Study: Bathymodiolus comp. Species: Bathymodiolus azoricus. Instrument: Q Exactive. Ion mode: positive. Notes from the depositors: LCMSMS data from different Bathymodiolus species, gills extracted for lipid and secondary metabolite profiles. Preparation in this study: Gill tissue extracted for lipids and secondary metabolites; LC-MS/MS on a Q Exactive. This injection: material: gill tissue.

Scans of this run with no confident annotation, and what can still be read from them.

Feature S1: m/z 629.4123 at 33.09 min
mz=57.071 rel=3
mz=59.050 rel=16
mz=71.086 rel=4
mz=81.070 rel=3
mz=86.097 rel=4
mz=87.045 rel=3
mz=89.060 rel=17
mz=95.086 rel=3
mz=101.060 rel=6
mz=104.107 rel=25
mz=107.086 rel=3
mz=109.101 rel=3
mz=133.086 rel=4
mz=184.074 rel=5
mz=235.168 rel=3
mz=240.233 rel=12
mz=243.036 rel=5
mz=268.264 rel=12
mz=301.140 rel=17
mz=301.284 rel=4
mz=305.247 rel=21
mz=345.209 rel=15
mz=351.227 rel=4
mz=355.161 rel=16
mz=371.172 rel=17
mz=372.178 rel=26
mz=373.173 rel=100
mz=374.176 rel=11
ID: Formula candidates: C31H57N4O9+ (score 0.12, explains 93%). Fragments with one fitting formula: 104.107 C5H14NO+, 101.060 C5H9O2+, 89.060 C4H9O2+, 59.050 C3H7O+.

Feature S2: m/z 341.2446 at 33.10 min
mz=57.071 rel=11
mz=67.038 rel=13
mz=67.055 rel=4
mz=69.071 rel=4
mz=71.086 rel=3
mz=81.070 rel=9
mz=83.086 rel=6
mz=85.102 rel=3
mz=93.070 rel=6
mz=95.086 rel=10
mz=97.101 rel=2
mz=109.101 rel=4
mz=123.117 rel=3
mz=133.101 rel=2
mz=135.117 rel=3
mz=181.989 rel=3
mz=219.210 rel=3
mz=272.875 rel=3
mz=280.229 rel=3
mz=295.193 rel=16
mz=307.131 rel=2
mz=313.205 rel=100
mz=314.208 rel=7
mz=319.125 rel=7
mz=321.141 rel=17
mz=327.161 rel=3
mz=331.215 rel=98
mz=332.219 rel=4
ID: Composition C21H34NaO2+; not identified further. Another ion of the same compound would help confirm this. Some main peaks are unassigned, so the spectrum may be mixed.

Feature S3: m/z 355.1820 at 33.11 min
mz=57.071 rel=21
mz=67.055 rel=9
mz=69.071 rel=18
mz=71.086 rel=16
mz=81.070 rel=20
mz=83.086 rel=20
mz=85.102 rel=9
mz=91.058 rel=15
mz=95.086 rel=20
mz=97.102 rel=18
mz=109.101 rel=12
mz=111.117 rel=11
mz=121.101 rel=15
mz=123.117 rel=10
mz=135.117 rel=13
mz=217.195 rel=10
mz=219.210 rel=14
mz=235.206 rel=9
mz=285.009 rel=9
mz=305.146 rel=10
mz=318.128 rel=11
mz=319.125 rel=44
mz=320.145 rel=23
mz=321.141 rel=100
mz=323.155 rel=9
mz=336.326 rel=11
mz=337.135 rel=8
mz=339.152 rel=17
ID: Mass differences fit H2O + NH3 to 320.145. Fragments with one fitting formula: 135.117 C10H15+, 123.117 C9H15+, 121.101 C9H13+, 111.117 C8H15+, 109.101 C8H13+, 97.102 C7H13+, 95.086 C7H11+, 85.102 C6H13+, 83.086 C6H11+, 81.070 C6H9+, 71.086 C5H11+, 69.071 C5H9+, 67.055 C5H7+, 57.071 C4H9+.

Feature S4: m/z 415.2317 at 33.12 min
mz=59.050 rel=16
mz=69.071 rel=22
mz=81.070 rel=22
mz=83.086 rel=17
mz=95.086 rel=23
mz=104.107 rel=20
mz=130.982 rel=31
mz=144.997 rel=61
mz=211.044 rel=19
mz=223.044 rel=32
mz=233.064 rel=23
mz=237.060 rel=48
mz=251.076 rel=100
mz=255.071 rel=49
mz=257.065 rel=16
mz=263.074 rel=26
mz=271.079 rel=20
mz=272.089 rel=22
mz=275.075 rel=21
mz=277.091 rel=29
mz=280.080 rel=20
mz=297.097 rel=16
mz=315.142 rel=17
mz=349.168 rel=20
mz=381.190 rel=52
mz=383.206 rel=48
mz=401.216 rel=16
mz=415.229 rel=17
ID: Mass differences fit CH4O to 383.206. Fragments with one fitting formula: 104.107 C5H14NO+, 95.086 C7H11+, 83.086 C6H11+, 81.070 C6H9+, 69.071 C5H9+, 59.050 C3H7O+.

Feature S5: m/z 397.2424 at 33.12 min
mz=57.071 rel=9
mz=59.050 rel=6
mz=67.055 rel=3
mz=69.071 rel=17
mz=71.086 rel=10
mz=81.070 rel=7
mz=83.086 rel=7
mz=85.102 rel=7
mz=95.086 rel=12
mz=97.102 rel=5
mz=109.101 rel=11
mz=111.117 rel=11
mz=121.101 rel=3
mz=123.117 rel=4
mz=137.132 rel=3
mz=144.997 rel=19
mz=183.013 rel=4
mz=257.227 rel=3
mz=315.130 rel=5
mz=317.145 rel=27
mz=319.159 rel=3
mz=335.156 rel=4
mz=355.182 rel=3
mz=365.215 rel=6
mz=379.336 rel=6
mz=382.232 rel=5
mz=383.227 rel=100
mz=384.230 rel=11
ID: Formula candidates: C18H37O9+ (score 0.42, explains 60%). Fragments with one fitting formula: 111.117 C8H15+, 109.101 C8H13+, 95.086 C7H11+, 85.102 C6H13+, 83.086 C6H11+, 81.070 C6H9+, 71.086 C5H11+, 69.071 C5H9+, 57.071 C4H9+.

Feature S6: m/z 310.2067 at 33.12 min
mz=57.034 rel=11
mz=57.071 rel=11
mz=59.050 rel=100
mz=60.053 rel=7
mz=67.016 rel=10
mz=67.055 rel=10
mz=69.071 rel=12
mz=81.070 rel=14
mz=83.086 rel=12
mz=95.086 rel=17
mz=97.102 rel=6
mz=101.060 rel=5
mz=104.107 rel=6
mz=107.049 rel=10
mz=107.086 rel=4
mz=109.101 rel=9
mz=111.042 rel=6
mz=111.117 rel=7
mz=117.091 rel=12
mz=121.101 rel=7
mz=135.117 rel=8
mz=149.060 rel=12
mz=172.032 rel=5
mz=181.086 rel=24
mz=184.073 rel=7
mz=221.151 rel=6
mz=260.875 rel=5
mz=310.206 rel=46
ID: Best ion formula, uncertain: C16H30NaO4+. The selected precursor is its M+1 isotope peak. (p = 0.65)

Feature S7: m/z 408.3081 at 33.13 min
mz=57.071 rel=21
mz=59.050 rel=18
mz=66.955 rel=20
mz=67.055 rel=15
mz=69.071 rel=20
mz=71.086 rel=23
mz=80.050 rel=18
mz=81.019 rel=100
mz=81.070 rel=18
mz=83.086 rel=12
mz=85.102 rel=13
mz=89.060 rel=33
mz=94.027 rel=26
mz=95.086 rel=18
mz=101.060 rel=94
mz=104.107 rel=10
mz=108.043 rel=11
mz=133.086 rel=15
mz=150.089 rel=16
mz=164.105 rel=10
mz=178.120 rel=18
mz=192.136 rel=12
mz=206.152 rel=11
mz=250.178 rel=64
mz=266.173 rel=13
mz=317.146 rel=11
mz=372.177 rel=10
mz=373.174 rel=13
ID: Fragments with one fitting formula: 104.107 C5H14NO+, 101.060 C5H9O2+, 95.086 C7H11+, 89.060 C4H9O2+, 85.102 C6H13+, 83.086 C6H11+, 81.070 C6H9+, 80.050 C5H6N+, 71.086 C5H11+, 69.071 C5H9+, 67.055 C5H7+, 59.050 C3H7O+, 57.071 C4H9+.

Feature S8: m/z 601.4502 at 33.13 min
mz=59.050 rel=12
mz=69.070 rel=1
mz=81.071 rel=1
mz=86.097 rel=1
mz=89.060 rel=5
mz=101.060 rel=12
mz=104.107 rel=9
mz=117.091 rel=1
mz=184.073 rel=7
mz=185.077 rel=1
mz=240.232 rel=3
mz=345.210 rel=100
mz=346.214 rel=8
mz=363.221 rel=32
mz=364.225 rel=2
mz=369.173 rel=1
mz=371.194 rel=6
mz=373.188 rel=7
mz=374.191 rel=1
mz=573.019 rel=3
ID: Fragments with one fitting formula: 104.107 C5H14NO+, 101.060 C5H9O2+, 59.050 C3H7O+.

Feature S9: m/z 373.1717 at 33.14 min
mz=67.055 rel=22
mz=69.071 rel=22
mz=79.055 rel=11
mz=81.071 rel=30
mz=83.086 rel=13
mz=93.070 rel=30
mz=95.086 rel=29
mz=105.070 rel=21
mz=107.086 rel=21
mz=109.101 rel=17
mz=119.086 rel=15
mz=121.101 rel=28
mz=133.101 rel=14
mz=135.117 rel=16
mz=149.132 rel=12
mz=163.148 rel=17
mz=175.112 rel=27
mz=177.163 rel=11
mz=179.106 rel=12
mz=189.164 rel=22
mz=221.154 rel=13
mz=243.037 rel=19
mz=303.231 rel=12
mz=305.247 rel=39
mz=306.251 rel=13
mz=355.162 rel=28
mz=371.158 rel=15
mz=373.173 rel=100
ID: Mass differences fit H2O to 355.162. Fragments with one fitting formula: 163.148 C12H19+, 149.132 C11H17+, 135.117 C10H15+, 133.101 C10H13+, 121.101 C9H13+, 119.086 C9H11+, 109.101 C8H13+, 107.086 C8H11+, 105.070 C8H9+, 95.086 C7H11+, 93.070 C7H9+, 83.086 C6H11+, 81.071 C6H9+, 79.055 C6H7+, 69.071 C5H9+, 67.055 C5H7+.

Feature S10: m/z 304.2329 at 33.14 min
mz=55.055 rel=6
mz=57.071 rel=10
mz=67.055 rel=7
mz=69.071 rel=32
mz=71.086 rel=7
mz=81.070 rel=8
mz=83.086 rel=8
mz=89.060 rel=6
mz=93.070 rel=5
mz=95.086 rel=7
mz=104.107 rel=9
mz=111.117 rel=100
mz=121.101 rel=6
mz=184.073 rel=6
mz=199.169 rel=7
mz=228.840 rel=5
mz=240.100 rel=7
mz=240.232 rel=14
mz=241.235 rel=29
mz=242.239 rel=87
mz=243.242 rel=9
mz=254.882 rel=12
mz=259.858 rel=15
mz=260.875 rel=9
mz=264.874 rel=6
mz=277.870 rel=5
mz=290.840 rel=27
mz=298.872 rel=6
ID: Fragments with one fitting formula: 104.107 C5H14NO+, 95.086 C7H11+, 89.060 C4H9O2+, 83.086 C6H11+, 81.070 C6H9+, 71.086 C5H11+, 69.071 C5H9+, 67.055 C5H7+, 57.071 C4H9+.

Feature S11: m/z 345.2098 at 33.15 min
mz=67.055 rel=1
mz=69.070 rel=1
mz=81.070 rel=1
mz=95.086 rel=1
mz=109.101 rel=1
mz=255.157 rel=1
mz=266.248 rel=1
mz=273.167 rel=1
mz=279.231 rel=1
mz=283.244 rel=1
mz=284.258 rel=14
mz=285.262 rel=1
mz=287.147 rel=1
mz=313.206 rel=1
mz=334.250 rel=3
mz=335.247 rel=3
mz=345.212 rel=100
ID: Fragments with one fitting formula: 109.101 C8H13+, 95.086 C7H11+, 81.070 C6H9+, 67.055 C5H7+.

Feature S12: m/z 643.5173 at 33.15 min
mz=57.071 rel=3
mz=59.050 rel=12 assignment=C3H7O+
mz=67.011 rel=11
mz=67.055 rel=4 assignment=C5H7+
mz=69.071 rel=8 assignment=C5H9+
mz=81.070 rel=8 assignment=C6H9+
mz=83.086 rel=3
mz=86.098 rel=2
mz=87.045 rel=2
mz=89.060 rel=8
mz=90.977 rel=2
mz=95.086 rel=11 assignment=C7H11+
mz=101.060 rel=4
mz=104.108 rel=8 assignment=C5H14NO+
mz=109.102 rel=4 assignment=C8H13+
mz=123.117 rel=2
mz=133.086 rel=2
mz=169.115 rel=2
mz=184.074 rel=3
mz=239.045 rel=2
mz=256.265 rel=3
mz=262.253 rel=55 assignment=C18H32N+
mz=280.264 rel=21 assignment=C18H34NO+
mz=369.178 rel=3
mz=376.893 rel=2
mz=500.483 rel=100 assignment=C34H62NO+
mz=501.487 rel=14
mz=518.494 rel=22 assignment=C34H64NO2+
ID: [M+H]+ of C36H71N2O5P; a weak lead is CCCCCCCCCC=CCCC=CC(O)C(COP(=O)(O)CCN)NC(=O)CCCCCCCCCCCCCCC or something close to it. (p = 0.52).
Ranked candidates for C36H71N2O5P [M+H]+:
  CCCCCCCCCC=CCCC=CC(O)C(COP(=O)(O)CCN)NC(=O)CCCCCCCCCCCCCCC: 37%
  other: 63%

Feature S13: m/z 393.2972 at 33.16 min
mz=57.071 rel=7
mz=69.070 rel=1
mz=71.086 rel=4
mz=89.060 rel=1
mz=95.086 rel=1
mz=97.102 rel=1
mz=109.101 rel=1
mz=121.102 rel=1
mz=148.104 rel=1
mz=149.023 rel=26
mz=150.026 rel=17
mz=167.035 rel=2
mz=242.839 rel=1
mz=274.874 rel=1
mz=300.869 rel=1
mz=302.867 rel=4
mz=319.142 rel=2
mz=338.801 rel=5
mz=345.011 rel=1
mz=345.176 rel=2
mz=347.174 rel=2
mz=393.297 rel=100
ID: C22H42NaO4+; most likely C22H42O4 as [M+Na]+. No structure assigned.

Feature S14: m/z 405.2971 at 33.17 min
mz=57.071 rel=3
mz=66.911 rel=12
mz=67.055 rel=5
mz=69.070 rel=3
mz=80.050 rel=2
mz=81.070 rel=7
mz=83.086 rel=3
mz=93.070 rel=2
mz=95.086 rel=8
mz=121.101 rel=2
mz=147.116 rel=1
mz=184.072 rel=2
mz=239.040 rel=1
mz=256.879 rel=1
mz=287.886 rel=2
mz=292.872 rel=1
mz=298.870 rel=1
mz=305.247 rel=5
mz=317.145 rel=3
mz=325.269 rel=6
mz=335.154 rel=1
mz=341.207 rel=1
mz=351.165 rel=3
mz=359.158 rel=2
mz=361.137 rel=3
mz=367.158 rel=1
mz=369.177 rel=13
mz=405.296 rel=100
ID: Composition C23H42NaO4+; not identified further. Another ion of the same compound would help confirm this.

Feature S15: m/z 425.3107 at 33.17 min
mz=57.034 rel=10 assignment=C3H5O+
mz=57.071 rel=5 assignment=C4H9+
mz=59.050 rel=100 assignment=C3H7O+
mz=66.895 rel=4
mz=69.071 rel=5 assignment=C5H9+
mz=71.086 rel=3
mz=81.070 rel=4
mz=83.086 rel=3
mz=89.060 rel=4
mz=95.086 rel=4
mz=97.102 rel=3
mz=101.060 rel=12 assignment=C5H9O2+
mz=104.107 rel=3
mz=117.091 rel=20 assignment=C6H13O2+
mz=138.973 rel=3
mz=175.133 rel=4
mz=184.074 rel=3
mz=186.994 rel=5
mz=266.248 rel=4
mz=285.241 rel=5
mz=319.142 rel=4
mz=345.176 rel=3
mz=349.182 rel=3
mz=351.197 rel=12
mz=365.194 rel=5
mz=369.209 rel=7
mz=397.229 rel=4
mz=411.259 rel=3
ID: [M+H]+ of C21H44O8; best candidate, uncertain: PPG (7), CC(O)COC(C)COC(C)COC(C)COC(C)COC(C)COC(C)CO. (p = 0.68).
Ranked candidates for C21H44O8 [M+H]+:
  PPG (7), CC(O)COC(C)COC(C)COC(C)COC(C)COC(C)COC(C)CO: 68%
  other: 32%
